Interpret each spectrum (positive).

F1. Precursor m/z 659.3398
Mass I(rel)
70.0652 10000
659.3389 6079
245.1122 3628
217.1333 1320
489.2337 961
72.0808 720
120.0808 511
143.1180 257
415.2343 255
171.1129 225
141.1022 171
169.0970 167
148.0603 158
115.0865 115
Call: Likely CC(NC(=O)C(N)C(C)C)C(=O)N1CCCC1C(=O)NC(Cc1ccccc1)C(=O)N1CCCC1C(=O)NC(CCC(=O)O)C(=O)O or a close isomer (C32H46N6O9, [M+H]+). Likely class: Carboxylic acids and derivatives. Retention 4.1 min.
Ranked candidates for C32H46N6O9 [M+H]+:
- CC(NC(=O)C(N)C(C)C)C(=O)N1CCCC1C(=O)NC(Cc1ccccc1)C(=O)N1CCCC1C(=O)NC(CCC(=O)O)C(=O)O (0.74)
- other (0.26)
Peak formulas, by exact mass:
- m/z 659.3389 C32H47N6O9+ (precursor)
- m/z 489.2337 C24H33N4O7+
- m/z 245.1122 C10H17N2O5+
- m/z 217.1333 C13H17N2O+
- m/z 120.0808 C8H10N+
- m/z 72.0808 C4H10N+
- m/z 70.0652 C4H8N+

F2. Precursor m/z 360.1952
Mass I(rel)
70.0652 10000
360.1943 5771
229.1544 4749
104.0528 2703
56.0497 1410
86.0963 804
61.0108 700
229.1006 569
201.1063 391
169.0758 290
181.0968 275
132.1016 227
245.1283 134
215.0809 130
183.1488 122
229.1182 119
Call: Ion C16H30N3O4S+, likely [M+H]+ of C16H29N3O4S; structure open. Retention 4.0 min.
Ranked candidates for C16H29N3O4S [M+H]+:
- Met-Pro-Leu, CSCCC(N)C(=O)N1CCCC1C(=O)NC(CC(C)C)C(=O)O (0.20)
- Met-Pro-Ile, CCC(C)C(NC(=O)C1CCCN1C(=O)C(N)CCSC)C(=O)O (0.17)
- other (0.63)
Peak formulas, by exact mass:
- m/z 360.1943 C16H30N3O4S+ (precursor)
- m/z 229.1544 C11H21N2O3+
- m/z 229.1006 C10H17N2O2S+
- m/z 104.0528 C4H10NS+
- m/z 86.0963 C5H12N+
- m/z 70.0652 C4H8N+
- m/z 61.0108 C2H5S+
- m/z 56.0497 C3H6N+

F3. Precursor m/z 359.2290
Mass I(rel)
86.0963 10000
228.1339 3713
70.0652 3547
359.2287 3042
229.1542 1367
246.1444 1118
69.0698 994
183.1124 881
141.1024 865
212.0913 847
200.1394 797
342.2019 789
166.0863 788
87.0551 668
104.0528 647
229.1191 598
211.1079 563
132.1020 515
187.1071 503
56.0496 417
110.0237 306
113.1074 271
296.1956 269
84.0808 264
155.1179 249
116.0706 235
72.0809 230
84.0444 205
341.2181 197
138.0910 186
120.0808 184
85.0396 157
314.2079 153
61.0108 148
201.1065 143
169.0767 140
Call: Tentatively Leu-Asn-Ile, CCC(C)C(NC(=O)C(CC(N)=O)NC(=O)C(N)CC(C)C)C(=O)O or a related isomer (C16H30N4O5, [M+H]+). Retention 4.0 min.
Ranked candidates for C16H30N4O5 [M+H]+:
- Leu-Asn-Ile, CCC(C)C(NC(=O)C(CC(N)=O)NC(=O)C(N)CC(C)C)C(=O)O (0.17)
- Ile-Asn-Ile, CCC(C)C(N)C(=O)NC(CC(N)=O)C(=O)NC(C(=O)O)C(C)CC (0.12)
- Ile-Asn-Leu, CCC(C)C(N)C(=O)NC(CC(N)=O)C(=O)NC(CC(C)C)C(=O)O (0.07)
- Leu-Asn-Leu, CC(C)CC(N)C(=O)NC(CC(N)=O)C(=O)NC(CC(C)C)C(=O)O (0.06)
- other (0.58)
Peak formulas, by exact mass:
- m/z 359.2287 C16H31N4O5+ (precursor)
- m/z 342.2019 C16H28N3O5+ (NH3 lost)
- m/z 246.1444 C10H20N3O4+
- m/z 229.1542 C11H21N2O3+
- m/z 229.1191 C10H17N2O4+
- m/z 228.1339 C10H18N3O3+
- m/z 212.0913 C10H14NO4+
- m/z 211.1079 C10H15N2O3+
- m/z 200.1394 C9H18N3O2+
- m/z 187.1071 C8H15N2O3+
- m/z 183.1124 C9H15N2O2+
- m/z 166.0863 C9H12NO2+
- m/z 141.1024 C7H13N2O+
- m/z 132.1020 C6H14NO2+
- m/z 87.0551 C3H7N2O+
- m/z 86.0963 C5H12N+
- m/z 70.0652 C4H8N+
- m/z 69.0698 C5H9+
- m/z 56.0496 C3H6N+

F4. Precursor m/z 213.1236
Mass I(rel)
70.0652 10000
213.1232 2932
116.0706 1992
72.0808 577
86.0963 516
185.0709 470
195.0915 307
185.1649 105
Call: Tentatively Pro-Pro, O=C(O)C1CCCN1C(=O)C1CCCN1 or a related isomer (C10H16N2O3, [M+H]+). Retention 4.0 min.
Ranked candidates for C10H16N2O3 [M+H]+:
- Pro-Pro, O=C(O)C1CCCN1C(=O)C1CCCN1 (0.60)
- other (0.40)
Peak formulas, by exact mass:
- m/z 213.1232 C10H17N2O3+ (precursor)
- m/z 116.0706 C5H10NO2+ (C5H7NO lost)
- m/z 86.0963 C5H12N+
- m/z 72.0808 C4H10N+
- m/z 70.0652 C4H8N+

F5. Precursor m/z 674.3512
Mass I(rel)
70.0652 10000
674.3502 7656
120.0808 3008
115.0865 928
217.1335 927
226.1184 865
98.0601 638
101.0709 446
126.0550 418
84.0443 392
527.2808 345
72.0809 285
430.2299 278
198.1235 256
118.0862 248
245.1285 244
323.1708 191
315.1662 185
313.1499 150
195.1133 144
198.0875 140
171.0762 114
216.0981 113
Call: Tentatively CC(C)C(NC(=O)C(CO)NC(=O)C(CCC(N)=O)NC(=O)C1CCCN1C(=O)C1CCCN1C(=O)C(N)Cc1ccccc1)C(=O)O or a related isomer (C32H47N7O9, [M+H]+). Retention 4.0 min.
Ranked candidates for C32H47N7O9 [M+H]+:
- CC(C)C(NC(=O)C(CO)NC(=O)C(CCC(N)=O)NC(=O)C1CCCN1C(=O)C1CCCN1C(=O)C(N)Cc1ccccc1)C(=O)O (0.70)
- other (0.30)
Peak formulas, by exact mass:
- m/z 674.3502 C32H48N7O9+ (precursor)
- m/z 226.1184 C10H16N3O3+
- m/z 217.1335 C13H17N2O+
- m/z 126.0550 C6H8NO2+
- m/z 120.0808 C8H10N+
- m/z 115.0865 C5H11N2O+
- m/z 101.0709 C4H9N2O+
- m/z 98.0601 C5H8NO+
- m/z 70.0652 C4H8N+

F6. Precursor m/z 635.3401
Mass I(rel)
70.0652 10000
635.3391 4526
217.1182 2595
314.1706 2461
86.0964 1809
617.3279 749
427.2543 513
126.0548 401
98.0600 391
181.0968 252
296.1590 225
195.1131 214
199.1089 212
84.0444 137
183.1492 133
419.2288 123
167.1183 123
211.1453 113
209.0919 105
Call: Ion C30H47N6O9+, likely [M+H]+ of C30H46N6O9; structure open. Retention 4.2 min.
Ranked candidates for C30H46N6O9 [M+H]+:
- CC(C)CC(NC(=O)C1CCCN1C(=O)C1CCC(=O)N1)C(=O)N1CCCC1C(=O)N1CCCC1C(=O)NC(C(=O)O)C(C)O (in silico) (0.12)
- other (0.88)
Peak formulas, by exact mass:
- m/z 635.3391 C30H47N6O9+ (precursor)
- m/z 617.3279 C30H45N6O8+ (H2O lost)
- m/z 427.2543 C20H35N4O6+
- m/z 314.1706 C14H24N3O5+
- m/z 217.1182 C9H17N2O4+
- m/z 126.0548 C6H8NO2+
- m/z 86.0964 C5H12N+
- m/z 70.0652 C4H8N+

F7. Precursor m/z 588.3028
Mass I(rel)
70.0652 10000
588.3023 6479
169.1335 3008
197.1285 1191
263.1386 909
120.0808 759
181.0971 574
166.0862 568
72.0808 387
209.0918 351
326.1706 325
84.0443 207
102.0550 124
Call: Tentatively CC(C)C(NC(=O)C1CCCN1)C(=O)NC(CCC(=O)O)C(=O)N1CCCC1C(=O)NC(Cc1ccccc1)C(=O)O or a related isomer (C29H41N5O8, [M+H]+). Retention 4.1 min.
Ranked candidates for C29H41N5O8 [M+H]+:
- CC(C)C(NC(=O)C1CCCN1)C(=O)NC(CCC(=O)O)C(=O)N1CCCC1C(=O)NC(Cc1ccccc1)C(=O)O (0.39)
- CC(C)C(N)C(=O)N1CCCC1C(=O)NC(CCC(=O)O)C(=O)N1CCCC1C(=O)NC(Cc1ccccc1)C(=O)O (in silico) (0.06)
- other (0.55)
Peak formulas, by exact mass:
- m/z 588.3023 C29H42N5O8+ (precursor)
- m/z 263.1386 C14H19N2O3+
- m/z 197.1285 C10H17N2O2+
- m/z 181.0971 C9H13N2O2+
- m/z 169.1335 C9H17N2O+
- m/z 166.0862 C9H12NO2+
- m/z 120.0808 C8H10N+
- m/z 70.0652 C4H8N+

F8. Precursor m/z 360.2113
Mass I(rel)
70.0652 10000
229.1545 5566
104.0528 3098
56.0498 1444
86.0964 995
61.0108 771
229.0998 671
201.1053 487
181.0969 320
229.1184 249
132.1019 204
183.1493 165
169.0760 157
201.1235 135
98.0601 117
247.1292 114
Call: Small ions: 86.0964 C5H12N+, 70.0652 C4H8N+, 56.0498 C3H6N+. Retention 4.0 min.

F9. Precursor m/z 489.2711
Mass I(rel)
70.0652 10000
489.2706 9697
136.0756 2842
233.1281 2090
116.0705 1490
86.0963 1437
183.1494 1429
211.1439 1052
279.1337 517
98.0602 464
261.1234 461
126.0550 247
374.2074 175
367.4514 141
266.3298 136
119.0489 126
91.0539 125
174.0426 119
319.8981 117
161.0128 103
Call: Tentatively CC(C)CC(N)C(=O)N1CCCC1C(=O)NC(Cc1ccc(O)cc1)C(=O)N1CCCC1C(=O)O or a related isomer (C25H36N4O6, [M+H]+). Likely class: Polypeptides. Retention 4.0 min.
Ranked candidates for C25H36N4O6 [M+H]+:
- CC(C)CC(N)C(=O)N1CCCC1C(=O)NC(Cc1ccc(O)cc1)C(=O)N1CCCC1C(=O)O (0.67)
- CCC(C)C(N)C(=O)N1CCCC1C(=O)NC(Cc1ccc(O)cc1)C(=O)N1CCCC1C(=O)O (in silico) (0.04)
- other (0.29)
Peak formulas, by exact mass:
- m/z 489.2706 C25H37N4O6+ (precursor)
- m/z 279.1337 C14H19N2O4+
- m/z 261.1234 C14H17N2O3+
- m/z 233.1281 C13H17N2O2+
- m/z 211.1439 C11H19N2O2+
- m/z 183.1494 C10H19N2O+
- m/z 136.0756 C8H10NO+
- m/z 116.0705 C5H10NO2+
- m/z 98.0602 C5H8NO+
- m/z 86.0963 C5H12N+
- m/z 70.0652 C4H8N+

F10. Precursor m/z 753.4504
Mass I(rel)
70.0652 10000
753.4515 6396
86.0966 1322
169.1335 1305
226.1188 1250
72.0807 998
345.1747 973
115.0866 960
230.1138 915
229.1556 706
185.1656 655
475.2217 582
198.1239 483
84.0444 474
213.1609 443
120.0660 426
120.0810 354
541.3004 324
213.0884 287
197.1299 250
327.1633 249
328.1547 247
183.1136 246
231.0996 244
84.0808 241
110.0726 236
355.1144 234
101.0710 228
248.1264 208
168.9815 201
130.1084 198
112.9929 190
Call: Best ion formula, uncertain: C35H61N8O10+. The call may need more than this one scan. Retention 4.1 min.
Peak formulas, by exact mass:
- m/z 753.4515 C35H61N8O10+ (precursor)
- m/z 345.1747 C13H29O10+
- m/z 230.1138 C9H16N3O4+
- m/z 226.1188 C10H16N3O3+
- m/z 198.1239 C9H16N3O2+
- m/z 185.1656 C10H21N2O+
- m/z 169.1335 C9H17N2O+
- m/z 120.0660 C4H10NO3+
- m/z 115.0866 C5H11N2O+
- m/z 86.0966 C5H12N+
- m/z 84.0444 C4H6NO+
- m/z 72.0807 C4H10N+
- m/z 70.0652 C4H8N+

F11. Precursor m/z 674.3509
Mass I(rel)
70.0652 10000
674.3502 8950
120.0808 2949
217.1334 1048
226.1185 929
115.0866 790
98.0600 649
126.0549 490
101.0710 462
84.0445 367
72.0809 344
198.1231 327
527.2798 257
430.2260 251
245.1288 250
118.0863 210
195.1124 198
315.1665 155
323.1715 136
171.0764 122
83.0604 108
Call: Tentatively CC(C)C(NC(=O)C(CO)NC(=O)C(CCC(N)=O)NC(=O)C1CCCN1C(=O)C1CCCN1C(=O)C(N)Cc1ccccc1)C(=O)O or a related isomer (C32H47N7O9, [M+H]+). Likely class: Polypeptides. Retention 4.1 min.
Ranked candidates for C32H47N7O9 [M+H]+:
- CC(C)C(NC(=O)C(CO)NC(=O)C(CCC(N)=O)NC(=O)C1CCCN1C(=O)C1CCCN1C(=O)C(N)Cc1ccccc1)C(=O)O (0.70)
- other (0.30)
Peak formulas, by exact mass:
- m/z 674.3502 C32H48N7O9+ (precursor)
- m/z 226.1185 C10H16N3O3+
- m/z 217.1334 C13H17N2O+
- m/z 126.0549 C6H8NO2+
- m/z 120.0808 C8H10N+
- m/z 115.0866 C5H11N2O+
- m/z 101.0710 C4H9N2O+
- m/z 98.0600 C5H8NO+
- m/z 70.0652 C4H8N+

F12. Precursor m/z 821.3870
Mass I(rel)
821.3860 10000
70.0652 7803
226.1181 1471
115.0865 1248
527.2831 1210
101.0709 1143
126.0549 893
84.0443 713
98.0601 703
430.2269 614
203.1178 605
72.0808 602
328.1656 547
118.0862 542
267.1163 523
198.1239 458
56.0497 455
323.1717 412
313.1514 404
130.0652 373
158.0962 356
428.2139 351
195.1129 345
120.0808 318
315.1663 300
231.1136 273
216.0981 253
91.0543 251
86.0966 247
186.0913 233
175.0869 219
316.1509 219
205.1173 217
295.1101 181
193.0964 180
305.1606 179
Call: Best ion formula, uncertain: C37H57N8O11S+. Retention 4.2 min.
Peak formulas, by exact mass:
- m/z 821.3860 C37H57N8O11S+ (precursor)
- m/z 226.1181 C10H16N3O3+
- m/z 203.1178 C12H15N2O+
- m/z 198.1239 C9H16N3O2+
- m/z 158.0962 C11H12N+
- m/z 130.0652 C9H8N+
- m/z 126.0549 C6H8NO2+
- m/z 120.0808 C8H10N+
- m/z 118.0862 C5H12NO2+
- m/z 115.0865 C5H11N2O+
- m/z 101.0709 C4H9N2O+
- m/z 98.0601 C5H8NO+
- m/z 84.0443 C4H6NO+
- m/z 72.0808 C4H10N+
- m/z 70.0652 C4H8N+
- m/z 56.0497 C3H6N+

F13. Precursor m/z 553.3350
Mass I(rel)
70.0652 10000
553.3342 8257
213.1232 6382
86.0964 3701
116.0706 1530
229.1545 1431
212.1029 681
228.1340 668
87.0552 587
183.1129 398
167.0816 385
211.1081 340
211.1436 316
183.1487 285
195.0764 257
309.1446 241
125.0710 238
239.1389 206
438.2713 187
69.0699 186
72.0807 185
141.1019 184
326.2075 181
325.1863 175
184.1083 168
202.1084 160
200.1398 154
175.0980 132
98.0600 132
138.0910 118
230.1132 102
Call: Tentatively CCC(C)C(NC(=O)C(N)CC(N)=O)C(=O)N1CCCC1C(=O)N1CCCC1C(=O)NC(CC(C)C)C(=O)O or a related isomer (C26H44N6O7, [M+H]+). A better scan would help confirm this. Retention 4.2 min.
Ranked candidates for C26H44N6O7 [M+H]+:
- CCC(C)C(NC(=O)C(N)CC(N)=O)C(=O)N1CCCC1C(=O)N1CCCC1C(=O)NC(CC(C)C)C(=O)O (0.28)
- CCC(C)C(NC(=O)C1CCCN1C(=O)C1CCCN1C(=O)C(NC(=O)C(N)CC(N)=O)C(C)CC)C(=O)O (in silico) (0.08)
- other (0.64)
Peak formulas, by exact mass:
- m/z 553.3342 C26H45N6O7+ (precursor)
- m/z 229.1545 C11H21N2O3+
- m/z 228.1340 C10H18N3O3+
- m/z 213.1232 C10H17N2O3+
- m/z 212.1029 C9H14N3O3+
- m/z 116.0706 C5H10NO2+
- m/z 87.0552 C3H7N2O+
- m/z 86.0964 C5H12N+
- m/z 70.0652 C4H8N+

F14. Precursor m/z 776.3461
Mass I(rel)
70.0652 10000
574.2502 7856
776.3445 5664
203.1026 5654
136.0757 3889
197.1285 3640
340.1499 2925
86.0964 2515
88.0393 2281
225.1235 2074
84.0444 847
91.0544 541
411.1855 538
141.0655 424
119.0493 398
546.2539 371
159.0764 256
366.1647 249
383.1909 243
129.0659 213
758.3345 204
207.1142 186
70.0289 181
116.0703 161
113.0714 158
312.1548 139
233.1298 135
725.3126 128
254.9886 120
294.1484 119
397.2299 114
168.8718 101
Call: Ion C35H50N7O13+, likely [M+H]+ of C35H49N7O13; structure open. Retention 4.1 min.
Ranked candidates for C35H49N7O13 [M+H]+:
- CC(C)CC(NC(=O)C1CCC(=O)N1)C(=O)NC(CC(=O)O)C(=O)NC(C)C(=O)NC(Cc1ccc(O)cc1)C(=O)N1CCCC1C(=O)NC(CO)C(=O)O (in silico) (0.13)
- CCC(C)C(NC(=O)C1CCC(=O)N1)C(=O)NC(CC(=O)O)C(=O)NC(C)C(=O)NC(Cc1ccc(O)cc1)C(=O)N1CCCC1C(=O)NC(CO)C(=O)O (in silico) (0.05)
- other (0.82)
Peak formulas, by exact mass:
- m/z 776.3445 C35H50N7O13+ (precursor)
- m/z 340.1499 C15H22N3O6+
- m/z 225.1235 C11H17N2O3+
- m/z 203.1026 C8H15N2O4+
- m/z 197.1285 C10H17N2O2+
- m/z 141.0655 C6H9N2O2+
- m/z 136.0757 C8H10NO+
- m/z 91.0544 C7H7+
- m/z 88.0393 C3H6NO2+
- m/z 86.0964 C5H12N+
- m/z 84.0444 C4H6NO+
- m/z 70.0652 C4H8N+

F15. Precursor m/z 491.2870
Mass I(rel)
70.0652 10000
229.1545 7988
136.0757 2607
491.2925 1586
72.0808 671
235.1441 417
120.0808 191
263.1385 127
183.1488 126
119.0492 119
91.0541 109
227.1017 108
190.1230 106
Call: Best ion formula, uncertain: C25H39N4O6+. Retention 4.1 min.
Peak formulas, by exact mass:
- m/z 235.1441 C13H19N2O2+
- m/z 229.1545 C11H21N2O3+
- m/z 136.0757 C8H10NO+
- m/z 72.0808 C4H10N+
- m/z 70.0652 C4H8N+

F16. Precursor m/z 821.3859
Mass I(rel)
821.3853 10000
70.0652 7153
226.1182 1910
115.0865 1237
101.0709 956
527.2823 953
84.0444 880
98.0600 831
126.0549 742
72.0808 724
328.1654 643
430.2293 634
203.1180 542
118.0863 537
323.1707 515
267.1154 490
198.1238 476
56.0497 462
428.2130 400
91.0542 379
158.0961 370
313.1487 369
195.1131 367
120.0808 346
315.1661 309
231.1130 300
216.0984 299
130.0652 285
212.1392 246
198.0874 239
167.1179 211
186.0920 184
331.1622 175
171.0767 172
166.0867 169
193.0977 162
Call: Best ion formula, uncertain: C37H57N8O11S+. Retention 4.1 min.
Peak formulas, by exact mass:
- m/z 821.3853 C37H57N8O11S+ (precursor)
- m/z 315.1661 C13H23N4O5+
- m/z 226.1182 C10H16N3O3+
- m/z 203.1180 C12H15N2O+
- m/z 198.1238 C9H16N3O2+
- m/z 158.0961 C11H12N+
- m/z 126.0549 C6H8NO2+
- m/z 120.0808 C8H10N+
- m/z 118.0863 C5H12NO2+
- m/z 115.0865 C5H11N2O+
- m/z 101.0709 C4H9N2O+
- m/z 98.0600 C5H8NO+
- m/z 91.0542 C7H7+
- m/z 84.0444 C4H6NO+
- m/z 72.0808 C4H10N+
- m/z 70.0652 C4H8N+
- m/z 56.0497 C3H6N+

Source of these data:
Species: Pseudomonas aeruginosa
Instrument: Q Exactive
Material: culture
Extract: methanol
Medium: Lysogeny Broth (LB)
Strain: isolate VVP3
Health: cystic fibrosis clinical isolate
Dataset: P aeruginosa specialized metabolome
